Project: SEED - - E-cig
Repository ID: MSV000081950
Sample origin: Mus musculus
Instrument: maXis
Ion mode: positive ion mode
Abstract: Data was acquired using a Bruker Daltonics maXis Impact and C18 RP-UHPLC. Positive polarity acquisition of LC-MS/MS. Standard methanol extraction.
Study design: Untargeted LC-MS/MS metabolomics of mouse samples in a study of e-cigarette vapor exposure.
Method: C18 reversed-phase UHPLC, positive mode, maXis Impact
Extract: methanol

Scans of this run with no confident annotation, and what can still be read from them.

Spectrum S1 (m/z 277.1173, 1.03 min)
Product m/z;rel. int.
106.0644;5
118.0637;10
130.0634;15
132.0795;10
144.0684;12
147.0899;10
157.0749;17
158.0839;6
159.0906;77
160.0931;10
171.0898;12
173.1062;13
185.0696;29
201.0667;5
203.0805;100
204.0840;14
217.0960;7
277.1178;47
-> Probably not a sample metabolite as such: calcium adduct ion, CaC11H22N2O2Na+.

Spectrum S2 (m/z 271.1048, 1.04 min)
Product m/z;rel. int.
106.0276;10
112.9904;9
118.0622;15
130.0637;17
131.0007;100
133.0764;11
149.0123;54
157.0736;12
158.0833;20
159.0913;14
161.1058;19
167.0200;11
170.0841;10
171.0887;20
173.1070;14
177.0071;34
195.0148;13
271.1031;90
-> Tentative composition C13H16N2NaO3+. This ion alone may not settle the call.

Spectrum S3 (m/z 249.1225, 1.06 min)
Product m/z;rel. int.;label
78.0335;10;C5H4N+
106.0278;84;C6H4NO+
107.0309;6;
111.0305;4;
124.0382;12;C6H6NO2+
130.0643;5;
131.0477;5;C9H7O+
134.0588;8;C8H8NO+
135.0662;6;
148.0744;100;C9H10NO+
149.0778;9;
160.0742;4;
161.1060;8;
188.0695;4;C11H10NO2+
203.1171;6;C12H15N2O+
218.0804;5;C12H12NO3+
231.1120;9;C13H15N2O2+
249.1221;12;precursor
-> C13H17N2O3+; most likely C13H16N2O3 as [M+H]+. No structure assigned.

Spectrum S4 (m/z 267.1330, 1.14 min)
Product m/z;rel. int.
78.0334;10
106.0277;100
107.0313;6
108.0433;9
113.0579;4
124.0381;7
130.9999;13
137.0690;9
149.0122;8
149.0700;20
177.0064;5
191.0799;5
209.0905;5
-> Small ions: 124.0381 C6H6NO2+, 108.0433 C6H6NO+, 78.0334 C5H4N+. No confident formula. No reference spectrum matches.

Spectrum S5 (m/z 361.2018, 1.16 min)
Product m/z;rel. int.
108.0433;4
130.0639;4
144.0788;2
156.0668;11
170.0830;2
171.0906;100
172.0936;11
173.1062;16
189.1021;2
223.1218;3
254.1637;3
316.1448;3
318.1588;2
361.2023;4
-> No confident formula. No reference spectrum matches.

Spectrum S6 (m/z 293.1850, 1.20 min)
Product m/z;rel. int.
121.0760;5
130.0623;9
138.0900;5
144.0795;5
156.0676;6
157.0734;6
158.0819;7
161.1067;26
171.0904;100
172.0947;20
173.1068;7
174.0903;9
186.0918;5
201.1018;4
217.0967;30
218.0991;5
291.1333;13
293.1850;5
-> Tentative composition C16H25N2O3+. This scan alone may not settle the call.

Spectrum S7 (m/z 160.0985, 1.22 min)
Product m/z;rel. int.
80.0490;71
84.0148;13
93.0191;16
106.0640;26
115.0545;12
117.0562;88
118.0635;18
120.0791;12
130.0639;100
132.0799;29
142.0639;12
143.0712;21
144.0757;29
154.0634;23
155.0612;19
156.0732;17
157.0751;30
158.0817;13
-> Neutral losses: NH3 to 143.0712. Small ions: 120.0791 C8H10N+, 106.0640 C7H8N+. No confident formula. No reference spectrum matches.

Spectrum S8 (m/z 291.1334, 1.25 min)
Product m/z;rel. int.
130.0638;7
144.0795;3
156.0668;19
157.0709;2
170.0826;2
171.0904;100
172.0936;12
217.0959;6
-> No confident formula. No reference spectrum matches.

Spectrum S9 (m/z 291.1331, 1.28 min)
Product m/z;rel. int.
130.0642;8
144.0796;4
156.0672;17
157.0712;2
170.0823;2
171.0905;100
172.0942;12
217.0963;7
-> Formula candidates: C15H19N2O4+ (score 0.12, explains 81%). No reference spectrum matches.

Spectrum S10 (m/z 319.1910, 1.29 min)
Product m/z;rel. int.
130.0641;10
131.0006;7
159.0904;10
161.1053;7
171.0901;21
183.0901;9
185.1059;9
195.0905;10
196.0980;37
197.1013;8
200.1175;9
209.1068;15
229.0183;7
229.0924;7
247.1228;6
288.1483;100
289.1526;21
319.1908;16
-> Probably not a sample metabolite as such: calcium adduct ion, CaC16H29N3O+.

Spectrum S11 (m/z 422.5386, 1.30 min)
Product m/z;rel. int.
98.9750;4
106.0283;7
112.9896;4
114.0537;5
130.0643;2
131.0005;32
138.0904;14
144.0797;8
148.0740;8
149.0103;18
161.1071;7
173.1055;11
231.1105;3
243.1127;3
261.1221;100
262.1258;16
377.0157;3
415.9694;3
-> Small ions: 138.0904 C8H12NO+, 114.0537 C5H8NO2+. No confident formula. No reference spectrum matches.

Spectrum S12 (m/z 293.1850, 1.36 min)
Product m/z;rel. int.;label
80.0486;13;C5H6N+
121.0748;14;C7H9N2+
130.0630;18;
132.0784;20;
133.0748;18;C8H9N2+
138.0896;24;C8H12NO+
144.0793;14;
156.0988;12;
159.0914;22;
160.0963;15;C7H14NO3+
161.1059;100;
171.0911;22;
173.1090;14;
174.0902;57;C11H12NO+
186.0910;16;
187.0851;24;
217.1336;27;
293.1831;18;precursor
-> C16H25N2O3+; most likely C16H24N2O3 as [M+H]+. No structure assigned.

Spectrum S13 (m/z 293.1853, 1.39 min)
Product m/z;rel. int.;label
106.0277;10;C6H4NO+
121.0752;27;C7H9N2+
130.0638;24;
132.0783;14;
133.0748;18;C8H9N2+
138.0902;11;C8H12NO+
144.0797;20;
159.0903;19;
161.1057;100;
171.0886;18;
173.1040;15;
174.0901;47;C11H12NO+
175.0888;10;
186.0894;10;
187.0869;21;
214.1435;10;
217.1304;30;
293.1843;21;precursor
-> C16H25N2O3+; most likely C16H24N2O3 as [M+H]+. No structure assigned.

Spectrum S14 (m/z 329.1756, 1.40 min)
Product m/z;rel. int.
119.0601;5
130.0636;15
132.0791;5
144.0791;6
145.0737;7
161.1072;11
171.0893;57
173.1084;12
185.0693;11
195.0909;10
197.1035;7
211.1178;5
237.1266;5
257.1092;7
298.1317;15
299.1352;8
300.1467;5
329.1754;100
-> Probably not a sample metabolite as such: calcium adduct ion, CaC17H27N3O+.

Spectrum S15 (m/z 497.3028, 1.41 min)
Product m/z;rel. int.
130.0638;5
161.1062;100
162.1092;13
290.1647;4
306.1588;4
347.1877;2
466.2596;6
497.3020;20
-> No confident formula. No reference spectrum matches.

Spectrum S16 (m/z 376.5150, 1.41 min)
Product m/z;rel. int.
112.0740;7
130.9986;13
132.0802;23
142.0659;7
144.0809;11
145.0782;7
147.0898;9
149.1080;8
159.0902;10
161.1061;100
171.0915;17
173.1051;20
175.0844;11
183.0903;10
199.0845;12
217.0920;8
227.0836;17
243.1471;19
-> No confident formula. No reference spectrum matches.

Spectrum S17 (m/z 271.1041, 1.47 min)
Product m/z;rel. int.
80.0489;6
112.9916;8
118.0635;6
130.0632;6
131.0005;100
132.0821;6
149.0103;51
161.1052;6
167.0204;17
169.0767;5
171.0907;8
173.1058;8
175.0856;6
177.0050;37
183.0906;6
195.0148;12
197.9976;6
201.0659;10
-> Reads as metal adduct ion.

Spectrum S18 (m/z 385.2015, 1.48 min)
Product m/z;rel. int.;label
106.0271;16;C6H4NO+
140.0636;6;
144.0771;6;
147.0911;7;
148.0739;21;C9H10NO+
159.0901;4;
161.1081;8;
173.1054;18;
175.0864;4;C7H12FN2O2+
185.0706;9;C8H10FN2O2+
185.1072;6;C9H14FN2O+
187.0861;7;
191.0777;4;
199.1225;56;C10H16FN2O+
200.1245;8;
209.1080;5;
227.1158;5;C14H15N2O+
385.2013;100;precursor
-> Tentative composition C21H26FN4O2+.

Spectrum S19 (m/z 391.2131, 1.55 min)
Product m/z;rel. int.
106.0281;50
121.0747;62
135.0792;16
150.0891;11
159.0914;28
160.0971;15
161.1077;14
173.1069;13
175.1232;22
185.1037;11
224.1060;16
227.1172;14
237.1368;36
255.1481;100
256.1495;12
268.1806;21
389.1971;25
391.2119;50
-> Small ions: 135.0792 C9H11O+, 121.0747 C7H9N2+. No confident formula. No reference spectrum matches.

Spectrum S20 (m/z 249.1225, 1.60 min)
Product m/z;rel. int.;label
80.0491;9;C5H6N+
106.0276;88;C6H4NO+
118.0647;28;C8H8N+
130.0638;49;
131.0678;10;
132.0777;9;
133.0758;9;C8H9N2+
135.0659;12;C8H9NO+•
144.0784;13;
146.0584;22;C9H8NO+
148.0738;100;C9H10NO+
149.0798;15;
159.0882;11;
161.1069;73;
173.1070;8;
177.1019;9;
203.1139;11;
249.1209;16;precursor
-> C13H17N2O3+; most likely C13H16N2O3 as [M+H]+. No structure assigned.

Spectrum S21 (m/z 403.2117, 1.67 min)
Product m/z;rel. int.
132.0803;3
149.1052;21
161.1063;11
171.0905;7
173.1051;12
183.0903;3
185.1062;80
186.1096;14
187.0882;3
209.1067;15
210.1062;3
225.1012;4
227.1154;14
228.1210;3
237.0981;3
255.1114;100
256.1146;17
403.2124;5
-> No confident formula. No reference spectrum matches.

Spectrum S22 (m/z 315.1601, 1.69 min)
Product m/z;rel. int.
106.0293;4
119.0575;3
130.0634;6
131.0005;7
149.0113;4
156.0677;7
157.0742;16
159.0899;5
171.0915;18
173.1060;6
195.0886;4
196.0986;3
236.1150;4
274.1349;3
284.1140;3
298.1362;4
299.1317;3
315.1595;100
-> Probably not a sample metabolite as such: calcium adduct ion, CaC16H25N3O+.

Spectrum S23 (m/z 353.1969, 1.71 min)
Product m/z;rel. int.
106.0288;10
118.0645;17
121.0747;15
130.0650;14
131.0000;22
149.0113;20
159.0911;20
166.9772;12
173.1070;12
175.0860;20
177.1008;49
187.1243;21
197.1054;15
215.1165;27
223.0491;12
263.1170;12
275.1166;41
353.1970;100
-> Probably not a sample metabolite as such: calcium adduct ion, CaC16H31N3O3+.

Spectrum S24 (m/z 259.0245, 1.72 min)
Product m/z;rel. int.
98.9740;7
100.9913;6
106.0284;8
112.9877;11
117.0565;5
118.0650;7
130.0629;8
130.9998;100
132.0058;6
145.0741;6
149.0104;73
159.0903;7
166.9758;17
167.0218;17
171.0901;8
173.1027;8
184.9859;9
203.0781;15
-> Reads as metal adduct ion.

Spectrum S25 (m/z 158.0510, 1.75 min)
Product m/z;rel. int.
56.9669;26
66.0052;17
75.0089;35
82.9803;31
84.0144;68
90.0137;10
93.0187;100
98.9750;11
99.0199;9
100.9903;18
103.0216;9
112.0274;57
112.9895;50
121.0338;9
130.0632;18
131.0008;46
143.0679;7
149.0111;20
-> No confident formula. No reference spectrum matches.
